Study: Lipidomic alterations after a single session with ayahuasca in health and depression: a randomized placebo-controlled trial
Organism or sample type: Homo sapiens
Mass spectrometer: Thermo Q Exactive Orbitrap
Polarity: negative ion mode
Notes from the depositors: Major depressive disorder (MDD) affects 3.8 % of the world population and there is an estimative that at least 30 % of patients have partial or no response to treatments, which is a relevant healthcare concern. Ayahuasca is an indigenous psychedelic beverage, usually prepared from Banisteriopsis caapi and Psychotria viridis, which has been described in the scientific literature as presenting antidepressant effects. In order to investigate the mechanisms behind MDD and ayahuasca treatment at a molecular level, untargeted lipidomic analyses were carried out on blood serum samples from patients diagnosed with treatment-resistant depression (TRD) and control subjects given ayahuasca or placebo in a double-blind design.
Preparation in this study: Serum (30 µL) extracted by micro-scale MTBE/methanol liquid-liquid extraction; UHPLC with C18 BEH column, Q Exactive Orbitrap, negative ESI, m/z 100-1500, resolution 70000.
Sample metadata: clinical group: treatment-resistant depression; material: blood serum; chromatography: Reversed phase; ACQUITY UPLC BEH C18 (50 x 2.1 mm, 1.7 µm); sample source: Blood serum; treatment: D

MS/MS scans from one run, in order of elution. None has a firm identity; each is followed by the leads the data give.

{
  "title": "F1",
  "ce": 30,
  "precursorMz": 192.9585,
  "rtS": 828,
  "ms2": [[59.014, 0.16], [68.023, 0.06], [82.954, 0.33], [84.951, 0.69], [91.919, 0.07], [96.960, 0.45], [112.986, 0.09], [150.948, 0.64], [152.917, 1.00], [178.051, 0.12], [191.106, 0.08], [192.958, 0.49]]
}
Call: Reads as inorganic or metal-containing ion.

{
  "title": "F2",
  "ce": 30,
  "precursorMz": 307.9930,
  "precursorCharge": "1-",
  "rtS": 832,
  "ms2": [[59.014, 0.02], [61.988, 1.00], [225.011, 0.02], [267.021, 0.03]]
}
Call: Ranked ion formulas (unconfirmed): C13H11BrNO3- (score 0.10, explains 64%). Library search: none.

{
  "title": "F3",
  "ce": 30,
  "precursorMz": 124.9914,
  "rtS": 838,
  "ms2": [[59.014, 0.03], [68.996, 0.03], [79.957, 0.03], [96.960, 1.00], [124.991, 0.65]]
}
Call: Neutral losses: C2H4 to 96.960. [M-H]- of C2H6O4S, probably Ethyl sulfate, CCOS(=O)(=O)O.
Possible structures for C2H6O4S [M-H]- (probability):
Ethyl sulfate, CCOS(=O)(=O)O 88%
none of these 12%
